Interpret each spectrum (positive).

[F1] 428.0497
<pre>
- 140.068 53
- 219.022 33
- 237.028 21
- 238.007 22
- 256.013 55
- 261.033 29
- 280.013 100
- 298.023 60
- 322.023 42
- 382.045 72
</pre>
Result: Likely metal adduct ion. Estimated probability 0.63. Observed at 0.7 min.

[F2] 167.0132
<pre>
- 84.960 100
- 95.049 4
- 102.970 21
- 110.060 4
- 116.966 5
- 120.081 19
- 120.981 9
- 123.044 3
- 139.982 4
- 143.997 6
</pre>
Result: Probably not a sample metabolite as such: calcium adduct ion, CaC5H7N2O2+. Estimated probability 0.86. Observed at 0.8 min.

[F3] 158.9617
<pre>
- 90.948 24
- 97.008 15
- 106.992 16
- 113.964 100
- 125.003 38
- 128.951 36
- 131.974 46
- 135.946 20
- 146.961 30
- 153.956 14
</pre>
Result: Likely inorganic or metal-containing ion. Estimated probability 0.80. Observed at 0.8 min.

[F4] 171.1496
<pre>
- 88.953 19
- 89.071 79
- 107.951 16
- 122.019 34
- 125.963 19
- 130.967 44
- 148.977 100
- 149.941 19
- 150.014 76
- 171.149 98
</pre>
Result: Tentative composition C9H19N2O+. This scan alone may not settle the call. Some main peaks are unassigned, so the spectrum may be mixed. Observed at 0.8 min.

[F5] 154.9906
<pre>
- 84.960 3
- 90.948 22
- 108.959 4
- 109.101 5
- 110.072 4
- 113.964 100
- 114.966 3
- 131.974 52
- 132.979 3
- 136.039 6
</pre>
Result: Likely inorganic or metal-containing ion. Estimated probability 0.80. Observed at 0.8 min.

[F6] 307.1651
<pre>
- 84.081 3 C5H10N+
- 116.107 1
- 128.107 1 C7H14NO+ (loss of C9H9NO3)
- 216.102 2 C13H14NO2+ (loss of C3H9NO2)
- 261.160 26 C15H21N2O2+ (loss of CH2O2)
- 262.108 1
- 262.163 6
- 307.165 100 C16H23N2O4+ precursor
</pre>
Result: Tentative composition C16H23N2O4+. This scan alone may not settle the call. Estimated probability 0.84. Observed at 0.8 min.

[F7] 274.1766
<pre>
- 84.045 15 C4H6NO+ (loss of C8H18N2O3)
- 84.960 13
- 86.097 72 C5H12N+ (loss of C7H12N2O4)
- 143.118 68 C7H15N2O+ (loss of C5H9NO3)
- 144.066 89 C6H10NO3+ (loss of C6H14N2O)
- 161.092 100 C6H13N2O3+ (loss of C6H11NO)
- 171.113 20 C8H15N2O2+ (loss of C4H9NO2)
- 232.928 43
- 250.938 29
- 274.177 19 C12H24N3O4+ precursor
</pre>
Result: Likely formula C12H23N3O4 ([M+H]+, ion C12H24N3O4+). This scan alone may not settle the call. Estimated probability 0.91. Observed at 0.8 min.
Structure candidates for C12H23N3O4 [M+H]+, most likely first: Leu-Ala-Ala, CC(C)CC(N)C(=O)NC(C)C(=O)NC(C)C(=O)O 15%; Ile-Ala-Ala, CCC(C)C(N)C(=O)NC(C)C(=O)NC(C)C(=O)O 13%; none of these 72%

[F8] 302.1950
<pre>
- 86.097 14 C5H12N+
- 101.060 16 C5H9O2+
- 102.091 100 C5H12NO+
- 103.096 7
- 123.117 25 C9H15+ (loss of C6H13NO5)
- 126.092 10 C7H12NO+ (loss of C8H16O4)
- 173.129 19
- 215.118 8
- 285.181 14
- 302.195 62 C15H28NO5+ precursor
</pre>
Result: [M+H]+ of C15H27NO5; best candidate, uncertain: CC1(C)CC(OC(=O)CCC(=O)O)CC(C)(C)N1CCO. This scan alone may not settle the call. Estimated probability 0.53. Observed at 0.8 min.
Structure candidates for C15H27NO5 [M+H]+, most likely first: CC1(C)CC(OC(=O)CCC(=O)O)CC(C)(C)N1CCO 53%; CC1(C)CC(O)CC(C)(C)N1CCOC(=O)CCC(=O)O 4%; CCON1C(C)(C)CC(OC(=O)CCC(=O)O)CC1(C)C 3%; CC(O)N1C(C)(C)CC(OC(=O)CCC(=O)O)CC1(C)C 3%; none of these 37%

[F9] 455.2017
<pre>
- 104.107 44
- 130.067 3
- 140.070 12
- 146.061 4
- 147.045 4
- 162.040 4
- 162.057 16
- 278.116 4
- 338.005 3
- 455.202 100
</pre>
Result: By mass alone: 104.107 C5H14NO+. Possible markers: 104.107 (choline). Observed at 0.8 min.

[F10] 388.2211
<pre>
- 84.045 70 C4H6NO+
- 86.097 53 C5H12N+
- 128.083 39
- 129.068 84
- 162.076 56 C6H12NO4+
- 164.034 100 C8H6NO3+
- 182.047 46
- 183.116 52
- 240.098 74 C10H14N3O4+ (loss of C6H16N2O2)
- 370.216 71
</pre>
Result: Tentative composition C16H30N5O6+. This scan alone may not settle the call. Estimated probability 0.63. Observed at 0.8 min.

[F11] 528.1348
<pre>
- 140.070 4 C7H10NO2+
- 186.018 4
- 311.163 5
- 341.175 4
- 347.101 16 C17H17NO7+•
- 348.105 3
- 365.110 6
- 450.447 3
- 524.938 3
- 528.133 100 C20H27NNaO14+ precursor
</pre>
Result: Tentatively DIBOA + O-Hex-Hex, O=C1C(OC2OC(CO)C(OC3OC(CO)C(O)C(O)C3O)C(O)C2O)Oc2ccccc2N1O or a related isomer (C20H27NO14, [M+Na]+). Another ion of the same compound would help confirm this. Estimated probability 0.61. Observed at 0.9 min.

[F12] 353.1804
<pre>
- 85.029 4 C4H5O2+
- 109.029 3 C6H5O2+
- 127.041 6
- 145.051 3 C7H5N4+
- 146.060 35 C9H8NO+
- 162.055 9 C9H8NO2+ (loss of C5H18N3NaO3)
- 174.055 11 C10H8NO2+ (loss of C4H18N3NaO3)
- 192.068 6 C13H8N2+•
- 230.142 3
- 353.180 100 C14H26N4NaO5+ precursor
</pre>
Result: Tentative composition C14H26N4NaO5+. Another ion of the same compound would help confirm this. Estimated probability 0.63. Observed at 0.9 min.

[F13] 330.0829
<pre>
- 85.029 12 C4H5O2+
- 86.097 13 C5H12N+
- 102.056 6
- 143.032 6
- 147.077 22
- 157.134 7
- 168.029 100 C7H6NO4+ (loss of C6H10O5)
- 168.066 6 C8H10NO3+ (loss of C5H6O6)
- 169.033 9
- 210.110 8
</pre>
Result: Likely formula C13H15NO9 ([M+H]+, ion C13H16NO9+). This scan alone may not settle the call. Estimated probability 0.76. Observed at 0.9 min.

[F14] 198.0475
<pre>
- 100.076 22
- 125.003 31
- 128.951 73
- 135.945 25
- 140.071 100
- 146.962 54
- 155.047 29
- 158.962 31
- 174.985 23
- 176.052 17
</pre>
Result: Unassigned. Observed at 0.9 min.

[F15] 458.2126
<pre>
- 140.070 11 C7H10NO2+
- 180.091 5
- 183.076 11 C8H11N2O3+
- 209.056 5 C9H9N2O4+
- 237.085 25 C9H14N2NaO4+
- 296.158 37 C12H23N3NaO4+ (loss of C6H10O5)
- 308.164 10 C17H24O5+•
- 338.169 41
- 422.197 5
- 458.211 100 C18H33N3NaO9+ precursor
</pre>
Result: Tentative composition C18H33N3NaO9+. Estimated probability 0.63. Observed at 1.0 min.

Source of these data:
Sample origin: Zea mays
Mass spectrometer: Q-Exactive
Preparation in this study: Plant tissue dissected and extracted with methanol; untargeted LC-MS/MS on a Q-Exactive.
Material: corn plant tissue
Treatment: untreated control
Extract: methanol
Dataset: Corn-Bacillus Interaction V
Accession: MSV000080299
